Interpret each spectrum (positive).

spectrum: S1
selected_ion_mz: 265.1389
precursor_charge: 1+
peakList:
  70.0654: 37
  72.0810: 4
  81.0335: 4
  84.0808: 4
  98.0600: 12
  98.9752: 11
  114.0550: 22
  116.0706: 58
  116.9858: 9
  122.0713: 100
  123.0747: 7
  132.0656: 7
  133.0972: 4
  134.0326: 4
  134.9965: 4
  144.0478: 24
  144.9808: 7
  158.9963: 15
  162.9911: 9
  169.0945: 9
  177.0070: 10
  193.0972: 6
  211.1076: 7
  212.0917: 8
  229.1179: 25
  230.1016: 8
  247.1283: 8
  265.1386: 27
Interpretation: The ion is C10H21N2O6+. This scan alone may not settle the call. RT = 0.3 min

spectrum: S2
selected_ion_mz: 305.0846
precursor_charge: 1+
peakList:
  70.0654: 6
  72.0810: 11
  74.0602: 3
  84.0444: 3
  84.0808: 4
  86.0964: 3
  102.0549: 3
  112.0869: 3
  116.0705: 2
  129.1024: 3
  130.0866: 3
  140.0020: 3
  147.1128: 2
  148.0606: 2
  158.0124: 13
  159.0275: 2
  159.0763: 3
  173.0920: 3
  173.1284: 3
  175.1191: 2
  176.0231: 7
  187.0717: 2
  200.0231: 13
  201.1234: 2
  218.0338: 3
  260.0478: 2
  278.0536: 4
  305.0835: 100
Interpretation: Losses from the precursor: C6H10O4 to 159.0275. By mass alone: 159.0763 C6H11N2O3+, 116.0705 C5H10NO2+, 102.0549 C4H8NO2+, 86.0964 C5H12N+, 84.0808 C5H10N+, 84.0444 C4H6NO+, 74.0602 C3H8NO+, 72.0810 C4H10N+, 70.0654 C4H8N+. No confident formula. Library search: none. RT = 0.4 min

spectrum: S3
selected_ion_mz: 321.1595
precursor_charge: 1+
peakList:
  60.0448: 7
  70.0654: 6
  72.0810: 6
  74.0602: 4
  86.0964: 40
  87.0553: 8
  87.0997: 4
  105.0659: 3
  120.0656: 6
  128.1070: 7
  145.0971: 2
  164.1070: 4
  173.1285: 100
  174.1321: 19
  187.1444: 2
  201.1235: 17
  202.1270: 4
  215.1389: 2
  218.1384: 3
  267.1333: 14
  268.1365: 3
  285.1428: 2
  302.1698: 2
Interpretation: By mass alone: 120.0656 C4H10NO3+, 87.0553 C3H7N2O+, 86.0964 C5H12N+, 72.0810 C4H10N+, 70.0654 C4H8N+, 60.0448 C2H6NO+. No confident formula. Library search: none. RT = 0.5 min

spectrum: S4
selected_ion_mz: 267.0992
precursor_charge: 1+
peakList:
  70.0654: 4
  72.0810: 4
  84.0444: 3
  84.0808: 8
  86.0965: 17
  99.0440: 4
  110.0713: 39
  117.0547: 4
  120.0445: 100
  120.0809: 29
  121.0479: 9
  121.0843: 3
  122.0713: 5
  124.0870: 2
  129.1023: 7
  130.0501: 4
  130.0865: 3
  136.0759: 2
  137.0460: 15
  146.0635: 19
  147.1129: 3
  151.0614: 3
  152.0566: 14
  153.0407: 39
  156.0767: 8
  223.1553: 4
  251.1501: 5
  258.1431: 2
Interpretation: Ion formula probably C12H15N2O5+. This scan alone may not settle the call. RT = 0.7 min

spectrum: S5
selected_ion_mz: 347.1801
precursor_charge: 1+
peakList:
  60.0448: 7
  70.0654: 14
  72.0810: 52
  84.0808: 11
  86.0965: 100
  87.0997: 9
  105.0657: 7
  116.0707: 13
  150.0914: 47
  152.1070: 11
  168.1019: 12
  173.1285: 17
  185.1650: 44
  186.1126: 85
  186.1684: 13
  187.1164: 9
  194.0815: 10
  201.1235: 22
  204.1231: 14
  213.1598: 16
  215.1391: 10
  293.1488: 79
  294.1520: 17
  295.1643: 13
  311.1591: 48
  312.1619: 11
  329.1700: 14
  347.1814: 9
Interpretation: Ion C15H27N2O7+, likely [M+H]+ of C15H26N2O7; structure open. Estimated probability 0.74. RT = 0.7 min.
Peaks: 347.1814 precursor; 329.1700 C15H25N2O6+; 311.1591 C15H23N2O5+; 293.1488 C15H21N2O4+; 215.1391 C10H19N2O3+; 213.1598 C11H21N2O2+; 204.1231 C9H18NO4+; 201.1235 C9H17N2O3+; 186.1126 C9H16NO3+; 185.1650 C10H21N2O+; 173.1285 C8H17N2O2+; 168.1019 C9H14NO2+; 152.1070 C9H14NO+; 150.0914 C9H12NO+; 116.0707 C5H10NO2+; 105.0657 C3H9N2O2+; 86.0965 C5H12N+; 84.0808 C5H10N+; 72.0810 C4H10N+; 70.0654 C4H8N+; 60.0448 C2H6NO+

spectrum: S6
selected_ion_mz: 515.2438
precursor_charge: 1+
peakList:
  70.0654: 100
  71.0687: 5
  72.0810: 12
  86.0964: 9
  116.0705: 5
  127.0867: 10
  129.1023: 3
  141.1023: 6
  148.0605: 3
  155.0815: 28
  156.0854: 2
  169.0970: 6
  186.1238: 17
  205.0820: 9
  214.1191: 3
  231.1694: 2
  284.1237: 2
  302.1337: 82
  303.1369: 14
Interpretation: Ion formula probably C21H35N6O9+. This scan alone may not settle the call. Estimated probability 0.61. RT = 0.8 min.
Peaks: 302.1337 C12H20N3O6+; 186.1238 C8H16N3O2+; 169.0970 C8H13N2O2+; 155.0815 C7H11N2O2+; 141.1023 C7H13N2O+; 127.0867 C6H11N2O+; 116.0705 C5H10NO2+; 86.0964 C5H12N+; 72.0810 C4H10N+; 70.0654 C4H8N+
Ranked candidates for C21H34N6O9 [M+H]+: 0.11 CC(C)C(NC(=O)C(N)CC(N)=O)C(=O)N1CCCC1C(=O)NCC(=O)NC(CCC(=O)O)C(=O)O (in silico); 0.89 something else

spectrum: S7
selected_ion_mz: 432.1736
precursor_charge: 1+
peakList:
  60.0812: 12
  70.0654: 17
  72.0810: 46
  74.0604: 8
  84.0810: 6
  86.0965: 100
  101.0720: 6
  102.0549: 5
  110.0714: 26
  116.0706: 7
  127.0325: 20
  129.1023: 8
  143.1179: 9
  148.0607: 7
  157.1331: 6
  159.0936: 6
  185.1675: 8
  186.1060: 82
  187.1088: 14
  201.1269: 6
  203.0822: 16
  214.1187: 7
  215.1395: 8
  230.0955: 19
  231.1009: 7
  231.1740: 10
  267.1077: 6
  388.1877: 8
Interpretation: By mass alone: 116.0706 C5H10NO2+, 102.0549 C4H8NO2+, 101.0720 C4H9N2O+, 86.0965 C5H12N+, 84.0810 C5H10N+, 74.0604 C3H8NO+, 72.0810 C4H10N+, 70.0654 C4H8N+, 60.0812 C3H10N+. No confident formula. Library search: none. RT = 0.8 min

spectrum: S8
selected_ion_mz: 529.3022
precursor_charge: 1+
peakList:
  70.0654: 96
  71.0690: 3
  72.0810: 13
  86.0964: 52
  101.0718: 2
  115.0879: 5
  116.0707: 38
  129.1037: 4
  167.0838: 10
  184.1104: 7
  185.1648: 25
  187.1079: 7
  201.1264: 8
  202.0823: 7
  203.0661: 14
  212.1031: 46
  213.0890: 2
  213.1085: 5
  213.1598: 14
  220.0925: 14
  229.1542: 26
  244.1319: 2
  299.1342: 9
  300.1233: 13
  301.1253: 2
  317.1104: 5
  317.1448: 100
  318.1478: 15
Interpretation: [M+H]+ of C23H40N6O8; a weak lead is CCC(C)C(N)C(=O)NC(C(=O)N1CCCC1C(=O)NC(CC(N)=O)C(=O)NC(CO)C(=O)O)C(C)C or something close to it. Estimated probability 0.51. RT = 0.9 min.
Peaks: 317.1448 C12H21N4O6+; 317.1104 C11H17N4O7+; 299.1342 C12H19N4O5+; 229.1542 C11H21N2O3+; 220.0925 C7H14N3O5+; 213.1598 C11H21N2O2+; 212.1031 C9H14N3O3+; 203.0661 C7H11N2O5+; 202.0823 C7H12N3O4+; 187.1079 C8H15N2O3+; 185.1648 C10H21N2O+; 116.0707 C5H10NO2+; 86.0964 C5H12N+; 72.0810 C4H10N+; 70.0654 C4H8N+

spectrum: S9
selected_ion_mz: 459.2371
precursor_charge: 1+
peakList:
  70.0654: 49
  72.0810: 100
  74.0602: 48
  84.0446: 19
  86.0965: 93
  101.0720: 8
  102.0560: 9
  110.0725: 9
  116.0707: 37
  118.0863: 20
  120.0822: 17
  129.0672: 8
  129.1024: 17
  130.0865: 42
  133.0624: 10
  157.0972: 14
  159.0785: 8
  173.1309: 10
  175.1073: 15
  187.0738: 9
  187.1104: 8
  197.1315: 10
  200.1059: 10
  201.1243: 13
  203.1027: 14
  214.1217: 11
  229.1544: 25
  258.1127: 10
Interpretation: By mass alone: 118.0863 C5H12NO2+, 116.0707 C5H10NO2+, 102.0560 C4H8NO2+, 101.0720 C4H9N2O+, 86.0965 C5H12N+, 84.0446 C4H6NO+, 74.0602 C3H8NO+, 72.0810 C4H10N+, 70.0654 C4H8N+. No confident formula. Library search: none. RT = 1.2 min

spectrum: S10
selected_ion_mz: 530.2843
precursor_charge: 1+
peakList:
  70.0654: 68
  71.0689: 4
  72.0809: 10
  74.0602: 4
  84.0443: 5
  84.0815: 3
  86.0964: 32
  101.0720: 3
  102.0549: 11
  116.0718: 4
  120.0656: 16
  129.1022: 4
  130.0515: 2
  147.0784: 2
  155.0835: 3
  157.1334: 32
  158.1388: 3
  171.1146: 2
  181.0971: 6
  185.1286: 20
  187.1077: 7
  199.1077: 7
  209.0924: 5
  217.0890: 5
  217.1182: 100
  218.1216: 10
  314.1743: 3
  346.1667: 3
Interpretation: Ion C23H40N5O9+, likely [M+H]+ of C23H39N5O9; structure open. This scan alone may not settle the call. Estimated probability 0.76. RT = 1.5 min.
Peaks: 217.1182 C9H17N2O4+; 209.0924 C10H13N2O3+; 199.1077 C9H15N2O3+; 187.1077 C8H15N2O3+; 185.1286 C9H17N2O2+; 181.0971 C9H13N2O2+; 157.1334 C8H17N2O+; 120.0656 C4H10NO3+; 102.0549 C4H8NO2+; 86.0964 C5H12N+; 84.0443 C4H6NO+; 74.0602 C3H8NO+; 72.0809 C4H10N+; 70.0654 C4H8N+

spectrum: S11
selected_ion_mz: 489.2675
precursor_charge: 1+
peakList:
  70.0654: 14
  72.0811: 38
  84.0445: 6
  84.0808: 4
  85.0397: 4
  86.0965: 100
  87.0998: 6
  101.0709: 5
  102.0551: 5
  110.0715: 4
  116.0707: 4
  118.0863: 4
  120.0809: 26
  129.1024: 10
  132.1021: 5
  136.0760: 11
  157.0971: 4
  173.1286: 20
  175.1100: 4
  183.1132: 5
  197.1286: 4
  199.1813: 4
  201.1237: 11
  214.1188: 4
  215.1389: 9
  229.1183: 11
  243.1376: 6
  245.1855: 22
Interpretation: By mass alone: 120.0809 C8H10N+, 86.0965 C5H12N+, 84.0445 C4H6NO+, 72.0811 C4H10N+, 70.0654 C4H8N+. No confident formula. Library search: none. RT = 1.8 min

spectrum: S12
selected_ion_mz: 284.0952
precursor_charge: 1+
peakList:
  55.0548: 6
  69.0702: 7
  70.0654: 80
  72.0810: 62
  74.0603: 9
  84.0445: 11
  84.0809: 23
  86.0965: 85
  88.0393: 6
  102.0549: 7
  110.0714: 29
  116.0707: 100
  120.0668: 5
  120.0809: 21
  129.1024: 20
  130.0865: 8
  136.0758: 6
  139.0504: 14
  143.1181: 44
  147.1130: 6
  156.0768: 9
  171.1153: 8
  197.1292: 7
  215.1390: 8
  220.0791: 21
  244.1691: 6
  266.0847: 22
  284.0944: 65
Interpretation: Losses from the precursor: H2O to 266.0847, CH2O2 + H2O to 220.0791. By mass alone: 120.0809 C8H10N+, 116.0707 C5H10NO2+, 102.0549 C4H8NO2+, 88.0393 C3H6NO2+, 86.0965 C5H12N+, 84.0809 C5H10N+, 84.0445 C4H6NO+, 74.0603 C3H8NO+, 72.0810 C4H10N+, 70.0654 C4H8N+, 69.0702 C5H9+, 55.0548 C4H7+. No confident formula. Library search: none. RT = 1.9 min

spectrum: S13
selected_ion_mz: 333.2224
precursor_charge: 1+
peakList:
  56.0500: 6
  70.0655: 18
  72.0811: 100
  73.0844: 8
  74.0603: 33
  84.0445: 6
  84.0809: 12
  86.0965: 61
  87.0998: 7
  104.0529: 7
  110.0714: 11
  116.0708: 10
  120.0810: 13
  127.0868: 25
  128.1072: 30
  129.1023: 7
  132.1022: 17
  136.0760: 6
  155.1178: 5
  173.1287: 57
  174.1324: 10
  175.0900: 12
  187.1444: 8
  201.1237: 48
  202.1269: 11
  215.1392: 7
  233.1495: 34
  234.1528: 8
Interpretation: Ion C15H30N3O5+, likely [M+H]+ of C15H29N3O5; structure open. The selected precursor is its M+1 isotope peak. Estimated probability 0.76. RT = 2.1 min

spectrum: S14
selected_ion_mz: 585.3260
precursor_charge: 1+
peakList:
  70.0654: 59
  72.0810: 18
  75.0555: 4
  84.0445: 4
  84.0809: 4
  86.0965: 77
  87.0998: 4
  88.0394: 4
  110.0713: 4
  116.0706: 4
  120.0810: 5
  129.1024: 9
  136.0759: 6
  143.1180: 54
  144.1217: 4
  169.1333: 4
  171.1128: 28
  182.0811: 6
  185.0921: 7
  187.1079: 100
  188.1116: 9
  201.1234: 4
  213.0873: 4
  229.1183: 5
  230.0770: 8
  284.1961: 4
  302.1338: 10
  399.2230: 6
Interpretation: Ion formula probably C26H45N6O9+. This scan alone may not settle the call. Estimated probability 0.65. RT = 2.5 min.
Peaks: 399.2230 C18H31N4O6+; 302.1338 C12H20N3O6+; 284.1961 C14H26N3O3+; 230.0770 C8H12N3O5+; 201.1234 C9H17N2O3+; 187.1079 C8H15N2O3+; 185.0921 C8H13N2O3+; 182.0811 C9H12NO3+; 171.1128 C8H15N2O2+; 143.1180 C7H15N2O+; 136.0759 C8H10NO+; 129.1024 C6H13N2O+; 120.0810 C8H10N+; 116.0706 C5H10NO2+; 110.0713 C5H8N3+; 86.0965 C5H12N+; 84.0809 C5H10N+; 84.0445 C4H6NO+; 75.0555 C2H7N2O+; 72.0810 C4H10N+; 70.0654 C4H8N+

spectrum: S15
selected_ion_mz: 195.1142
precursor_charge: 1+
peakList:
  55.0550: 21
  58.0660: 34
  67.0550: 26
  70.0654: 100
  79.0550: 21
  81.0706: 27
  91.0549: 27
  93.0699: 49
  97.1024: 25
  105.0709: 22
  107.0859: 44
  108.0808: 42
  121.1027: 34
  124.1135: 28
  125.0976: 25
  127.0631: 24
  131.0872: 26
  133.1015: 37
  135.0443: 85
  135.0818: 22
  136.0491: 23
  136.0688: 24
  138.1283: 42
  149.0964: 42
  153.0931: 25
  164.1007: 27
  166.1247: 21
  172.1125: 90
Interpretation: Ion formula probably C10H15N2O2+. The call may need more than this one scan. RT = 2.5 min

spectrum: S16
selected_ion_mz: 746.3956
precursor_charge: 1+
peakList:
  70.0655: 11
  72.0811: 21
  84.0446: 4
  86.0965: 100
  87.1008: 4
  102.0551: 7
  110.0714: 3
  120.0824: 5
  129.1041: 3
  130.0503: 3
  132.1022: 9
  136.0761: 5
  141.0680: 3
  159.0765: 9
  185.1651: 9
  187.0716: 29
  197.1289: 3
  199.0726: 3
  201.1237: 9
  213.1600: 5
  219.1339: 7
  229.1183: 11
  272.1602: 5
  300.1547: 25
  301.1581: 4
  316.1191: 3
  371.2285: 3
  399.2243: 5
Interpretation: By mass alone: 102.0551 C4H8NO2+, 86.0965 C5H12N+, 72.0811 C4H10N+, 70.0655 C4H8N+. No confident formula. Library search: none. RT = 2.6 min

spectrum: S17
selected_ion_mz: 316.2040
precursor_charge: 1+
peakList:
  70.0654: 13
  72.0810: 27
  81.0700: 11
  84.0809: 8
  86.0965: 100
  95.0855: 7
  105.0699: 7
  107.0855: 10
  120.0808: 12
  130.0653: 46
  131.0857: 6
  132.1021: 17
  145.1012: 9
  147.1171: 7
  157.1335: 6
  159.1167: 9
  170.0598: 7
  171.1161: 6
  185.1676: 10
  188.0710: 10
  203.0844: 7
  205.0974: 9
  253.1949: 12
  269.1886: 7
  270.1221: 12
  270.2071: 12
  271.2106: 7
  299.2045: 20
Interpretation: By mass alone: 159.1167 C12H15+, 147.1171 C11H15+, 145.1012 C11H13+, 131.0857 C10H11+, 130.0653 C9H8N+, 120.0808 C8H10N+, 107.0855 C8H11+, 105.0699 C8H9+, 95.0855 C7H11+, 86.0965 C5H12N+, 84.0809 C5H10N+, 81.0700 C6H9+, 72.0810 C4H10N+, 70.0654 C4H8N+. Tentative formulas, best first: C16H31NO3P+ 0.28. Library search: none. RT = 2.7 min

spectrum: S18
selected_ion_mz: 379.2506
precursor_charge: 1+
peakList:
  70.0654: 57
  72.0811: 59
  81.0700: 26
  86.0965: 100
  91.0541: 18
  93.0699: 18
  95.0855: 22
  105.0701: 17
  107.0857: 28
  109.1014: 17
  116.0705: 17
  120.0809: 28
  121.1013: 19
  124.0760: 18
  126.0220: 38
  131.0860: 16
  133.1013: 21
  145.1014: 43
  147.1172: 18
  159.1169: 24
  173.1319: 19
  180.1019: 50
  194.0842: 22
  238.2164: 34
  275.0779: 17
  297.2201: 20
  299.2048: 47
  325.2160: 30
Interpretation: By mass alone: 159.1169 C12H15+, 147.1172 C11H15+, 145.1014 C11H13+, 133.1013 C10H13+, 131.0860 C10H11+, 121.1013 C9H13+, 120.0809 C8H10N+, 116.0705 C5H10NO2+, 109.1014 C8H13+, 107.0857 C8H11+, 105.0701 C8H9+, 95.0855 C7H11+, 93.0699 C7H9+, 91.0541 C7H7+, 86.0965 C5H12N+, 81.0700 C6H9+, 72.0811 C4H10N+, 70.0654 C4H8N+. No confident formula. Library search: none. RT = 2.9 min

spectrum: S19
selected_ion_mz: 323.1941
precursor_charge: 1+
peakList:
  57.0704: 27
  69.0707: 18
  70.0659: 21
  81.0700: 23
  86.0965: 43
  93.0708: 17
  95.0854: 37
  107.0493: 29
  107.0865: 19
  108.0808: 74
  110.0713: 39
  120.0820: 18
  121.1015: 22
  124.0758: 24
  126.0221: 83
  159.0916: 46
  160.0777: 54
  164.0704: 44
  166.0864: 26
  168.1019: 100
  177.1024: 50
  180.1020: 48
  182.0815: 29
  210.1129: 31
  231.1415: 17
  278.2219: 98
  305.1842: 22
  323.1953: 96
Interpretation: Losses from the precursor: H2O to 305.1842. By mass alone: 121.1015 C9H13+, 108.0808 C7H10N+, 107.0865 C8H11+, 95.0854 C7H11+, 93.0708 C7H9+, 86.0965 C5H12N+, 81.0700 C6H9+, 70.0659 C4H8N+, 69.0707 C5H9+, 57.0704 C4H9+. No confident formula. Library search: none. RT = 3.0 min

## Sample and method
Organism or sample type: Mus musculus
Mass spectrometer: Q-Exactive
Study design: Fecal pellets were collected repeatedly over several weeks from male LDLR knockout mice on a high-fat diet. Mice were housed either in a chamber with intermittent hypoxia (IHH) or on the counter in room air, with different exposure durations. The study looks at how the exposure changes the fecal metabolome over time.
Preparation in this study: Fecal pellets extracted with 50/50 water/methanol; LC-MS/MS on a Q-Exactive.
Time: collection 3
Extract: 50/50 water/methanol
Treatment: intermittent hypoxia (IHH)
Cage: 5
Latitude and longitude as deposited: 32.84 N, 117.26 W
Genotype: LDLR knockout
Setting: In chamber
Material: feces
Dose: 6 weeks
Medium: high-fat diet
Dataset: Mouse Fecal Metabolites
